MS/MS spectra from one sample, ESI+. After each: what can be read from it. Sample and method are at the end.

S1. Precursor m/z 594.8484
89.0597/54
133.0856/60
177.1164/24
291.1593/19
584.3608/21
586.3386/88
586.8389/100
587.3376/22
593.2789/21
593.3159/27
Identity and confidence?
Fragments with one fitting formula: 133.0856 C6H13O3+, 89.0597 C4H9O2+. No formula scored well. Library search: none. Elutes at 198 s.

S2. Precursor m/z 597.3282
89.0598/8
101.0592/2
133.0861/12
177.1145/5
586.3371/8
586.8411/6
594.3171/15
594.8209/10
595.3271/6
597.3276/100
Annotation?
Fragments with one fitting formula: 133.0861 C6H13O3+, 89.0598 C4H9O2+. No formula scored well. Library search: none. Elutes at 198 s.

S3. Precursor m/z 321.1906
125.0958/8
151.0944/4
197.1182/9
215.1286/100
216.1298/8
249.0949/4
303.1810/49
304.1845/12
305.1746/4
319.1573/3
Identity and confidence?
Tentative composition C15H29O7+. Another ion of the same compound would help confirm this. Elutes at 199 s.

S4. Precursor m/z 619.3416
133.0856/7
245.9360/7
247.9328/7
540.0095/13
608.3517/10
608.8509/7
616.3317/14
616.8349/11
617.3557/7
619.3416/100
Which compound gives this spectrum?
Fragments with one fitting formula: 133.0856 C6H13O3+. No formula scored well. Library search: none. Elutes at 200 s.

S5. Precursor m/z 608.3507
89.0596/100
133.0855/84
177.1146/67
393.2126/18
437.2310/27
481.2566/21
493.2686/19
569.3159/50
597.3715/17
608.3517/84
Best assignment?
Fragments with one fitting formula: 133.0855 C6H13O3+, 89.0596 C4H9O2+. No formula scored well. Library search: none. Elutes at 200 s.

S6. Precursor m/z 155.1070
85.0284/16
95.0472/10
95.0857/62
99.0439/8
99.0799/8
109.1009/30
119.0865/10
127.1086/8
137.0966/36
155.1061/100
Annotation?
C9H15O2+; most likely C9H14O2 as [M+H]+. No structure assigned. (p = 0.89). Elutes at 202 s.
Structure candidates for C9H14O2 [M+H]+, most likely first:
  0.14 5-pent-1-enyloxolan-2-one, CCCC=CC1CCC(=O)O1
  0.04 5-(3-methylbut-1-enyl)oxolan-2-one, CC(C)C=CC1CCC(=O)O1
  0.82 other
Fragment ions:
  85.0284 C4H5O2+
  95.0857 C7H11+
  99.0439 C5H7O2+
  99.0799 C6H11O+
  109.1009 C8H13+
  137.0966 C9H13O+
  155.1061 precursor

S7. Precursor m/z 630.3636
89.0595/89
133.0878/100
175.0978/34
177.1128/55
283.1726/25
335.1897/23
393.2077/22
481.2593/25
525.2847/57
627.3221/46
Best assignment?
Fragments with one fitting formula: 89.0595 C4H9O2+. No formula scored well. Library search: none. Elutes at 202 s.

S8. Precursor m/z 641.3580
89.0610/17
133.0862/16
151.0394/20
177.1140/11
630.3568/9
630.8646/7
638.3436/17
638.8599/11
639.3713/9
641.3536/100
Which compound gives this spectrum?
Fragments with one fitting formula: 133.0862 C6H13O3+. No formula scored well. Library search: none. Elutes at 203 s.

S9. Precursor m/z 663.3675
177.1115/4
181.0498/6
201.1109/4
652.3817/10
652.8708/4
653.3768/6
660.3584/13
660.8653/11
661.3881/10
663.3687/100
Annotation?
Tentative composition C34H56NaO11+. Another ion of the same compound would help confirm this. Elutes at 203 s.

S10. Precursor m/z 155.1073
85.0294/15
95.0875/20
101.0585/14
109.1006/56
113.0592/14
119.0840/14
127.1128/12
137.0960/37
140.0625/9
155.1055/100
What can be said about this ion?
C9H15O2+; most likely C9H14O2 as [M+H]+. No structure assigned. This scan alone may not settle the call. (p = 0.86). Elutes at 204 s.
Structure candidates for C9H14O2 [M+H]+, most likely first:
  0.13 5-pent-1-enyloxolan-2-one, CCCC=CC1CCC(=O)O1
  0.04 5-(3-methylbut-1-enyl)oxolan-2-one, CC(C)C=CC1CCC(=O)O1
  0.83 other
Fragment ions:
  109.1006 C8H13+
  113.0592 C6H9O2+
  137.0960 C9H13O+
  155.1055 precursor

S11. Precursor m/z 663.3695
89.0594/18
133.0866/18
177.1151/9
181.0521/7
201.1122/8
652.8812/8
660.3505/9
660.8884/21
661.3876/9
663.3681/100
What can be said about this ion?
Tentative composition C34H56NaO11+. Another ion of the same compound would help confirm this. Elutes at 205 s.

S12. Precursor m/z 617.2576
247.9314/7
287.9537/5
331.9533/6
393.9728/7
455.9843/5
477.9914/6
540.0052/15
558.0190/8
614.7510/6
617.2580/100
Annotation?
Tentative composition C30H42NaO12+. This scan alone may not settle the call. Elutes at 206 s.

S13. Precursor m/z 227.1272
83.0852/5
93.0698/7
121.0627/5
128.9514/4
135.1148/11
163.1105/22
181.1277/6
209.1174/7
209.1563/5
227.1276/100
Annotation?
Tentative composition C12H19O4+. Elutes at 209 s.

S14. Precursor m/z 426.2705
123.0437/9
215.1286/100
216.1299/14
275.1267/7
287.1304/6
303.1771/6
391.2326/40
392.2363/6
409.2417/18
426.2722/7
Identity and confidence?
Ion formula C19H40NO9+; adduct and structure open. This scan alone may not settle the call. Elutes at 209 s.

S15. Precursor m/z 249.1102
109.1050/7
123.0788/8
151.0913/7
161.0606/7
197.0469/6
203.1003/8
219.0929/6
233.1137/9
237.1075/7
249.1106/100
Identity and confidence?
Tentative composition C12H18NaO4+. This scan alone may not settle the call. Elutes at 210 s.

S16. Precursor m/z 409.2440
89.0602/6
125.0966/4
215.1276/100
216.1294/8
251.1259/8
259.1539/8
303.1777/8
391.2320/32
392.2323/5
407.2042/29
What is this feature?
Tentative composition C19H37O9+. This scan alone may not settle the call. (p = 0.71). Elutes at 210 s.
Structure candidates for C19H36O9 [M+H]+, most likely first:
  0.27 C#CCOCCOCCOCCOCCOCCOCCOCCOCCO
  0.04 CC(C)=CC(=O)OCCOCCOCCOCCOCCOCCOCCO
  0.69 other
Fragment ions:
  89.0602 C4H9O2+
  125.0966 C8H13O+
  215.1276 C11H19O4+
  259.1539 C13H23O5+
  391.2320 C19H35O8+

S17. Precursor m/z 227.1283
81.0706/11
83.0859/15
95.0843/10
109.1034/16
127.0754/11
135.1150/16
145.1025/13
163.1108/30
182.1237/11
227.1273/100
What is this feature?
Tentative composition C12H19O4+. Elutes at 211 s.

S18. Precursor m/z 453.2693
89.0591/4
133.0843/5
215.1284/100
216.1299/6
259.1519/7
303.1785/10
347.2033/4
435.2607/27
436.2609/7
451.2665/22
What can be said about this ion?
Tentative composition C21H41O10+. This scan alone may not settle the call. Elutes at 213 s.

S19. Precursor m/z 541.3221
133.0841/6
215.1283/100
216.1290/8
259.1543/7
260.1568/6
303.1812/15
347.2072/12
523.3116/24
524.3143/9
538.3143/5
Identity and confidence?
Tentative composition C25H49O12+. This scan alone may not settle the call. (p = 0.69). Elutes at 219 s.
Structure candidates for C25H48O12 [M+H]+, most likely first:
  0.11 O=C(O)CCCCCCCC(=O)OCCOCCOCCOCCOCCOCCOCCOCCO (in silico)
  0.89 other
Fragment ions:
  215.1283 C11H19O4+
  259.1543 C13H23O5+
  347.2072 C17H31O7+
  523.3116 C25H47O11+

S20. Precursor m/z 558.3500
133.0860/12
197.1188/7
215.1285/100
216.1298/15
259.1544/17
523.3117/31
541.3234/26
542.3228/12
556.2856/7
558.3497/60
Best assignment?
Neutral losses: NH3 to 541.3234, H2O + NH3 to 523.3117. Fragments with one fitting formula: 133.0860 C6H13O3+. No formula scored well. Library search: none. Elutes at 219 s.

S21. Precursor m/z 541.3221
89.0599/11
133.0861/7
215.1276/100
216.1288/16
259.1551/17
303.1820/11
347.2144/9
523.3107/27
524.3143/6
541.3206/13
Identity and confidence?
Tentative composition C25H49O12+. This scan alone may not settle the call. (p = 0.69). Elutes at 220 s.
Structure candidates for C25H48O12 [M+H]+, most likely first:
  0.11 O=C(O)CCCCCCCC(=O)OCCOCCOCCOCCOCCOCCOCCOCCO (in silico)
  0.89 other
Fragment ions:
  89.0599 C4H9O2+
  133.0861 C6H13O3+
  215.1276 C11H19O4+
  523.3107 C25H47O11+
  541.3206 precursor

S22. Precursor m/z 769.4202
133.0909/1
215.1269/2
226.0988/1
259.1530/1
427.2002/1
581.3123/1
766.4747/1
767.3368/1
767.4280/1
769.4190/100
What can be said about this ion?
Tentative composition C34H66NaO17+. Another ion of the same compound would help confirm this. Elutes at 221 s.

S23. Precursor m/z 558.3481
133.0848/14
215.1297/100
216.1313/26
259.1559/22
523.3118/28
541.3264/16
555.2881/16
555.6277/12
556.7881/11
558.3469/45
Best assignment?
Ion formula C25H52NO12+; adduct and structure open. This scan alone may not settle the call. (p = 0.97). Elutes at 221 s.
Fragment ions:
  133.0848 C6H13O3+
  215.1297 C14H17NO+•
  259.1559 C16H21NO2+•
  523.3118 C25H47O11+
  558.3469 precursor

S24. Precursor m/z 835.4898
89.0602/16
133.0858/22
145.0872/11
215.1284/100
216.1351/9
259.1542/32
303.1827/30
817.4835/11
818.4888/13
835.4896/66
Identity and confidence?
Fragments with one fitting formula: 133.0858 C6H13O3+, 89.0602 C4H9O2+. No formula scored well. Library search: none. Elutes at 226 s.

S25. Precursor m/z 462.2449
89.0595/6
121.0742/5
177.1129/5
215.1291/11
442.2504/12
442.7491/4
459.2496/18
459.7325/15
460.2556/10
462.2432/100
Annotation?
Fragments with one fitting formula: 89.0595 C4H9O2+. No formula scored well. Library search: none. Elutes at 227 s.

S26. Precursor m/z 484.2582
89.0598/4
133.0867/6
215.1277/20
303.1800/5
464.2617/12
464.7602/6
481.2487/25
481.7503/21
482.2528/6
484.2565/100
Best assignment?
Fragments with one fitting formula: 89.0598 C4H9O2+. No formula scored well. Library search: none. Elutes at 229 s.

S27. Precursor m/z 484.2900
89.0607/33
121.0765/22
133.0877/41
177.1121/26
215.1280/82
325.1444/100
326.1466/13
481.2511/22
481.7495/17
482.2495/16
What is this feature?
Tentative composition C25H42NO8+. This scan alone may not settle the call. Elutes at 231 s.

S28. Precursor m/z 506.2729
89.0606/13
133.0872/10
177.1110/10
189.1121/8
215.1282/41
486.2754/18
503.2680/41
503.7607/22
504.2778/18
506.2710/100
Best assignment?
Tentative composition C25H41NNaO8+. Another ion of the same compound would help confirm this. Elutes at 231 s.

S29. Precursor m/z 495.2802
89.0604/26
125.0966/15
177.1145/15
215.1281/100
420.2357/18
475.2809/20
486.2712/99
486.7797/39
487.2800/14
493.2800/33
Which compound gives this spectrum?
Tentative composition C23H43O11+. This scan alone may not settle the call. Some main peaks are unassigned, so the spectrum may be mixed. Elutes at 231 s.

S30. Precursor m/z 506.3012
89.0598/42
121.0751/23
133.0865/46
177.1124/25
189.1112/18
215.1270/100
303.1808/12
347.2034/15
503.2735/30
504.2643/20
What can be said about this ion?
Fragments with one fitting formula: 121.0751 C7H9N2+, 89.0598 C4H9O2+. No formula scored well. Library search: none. Elutes at 233 s.
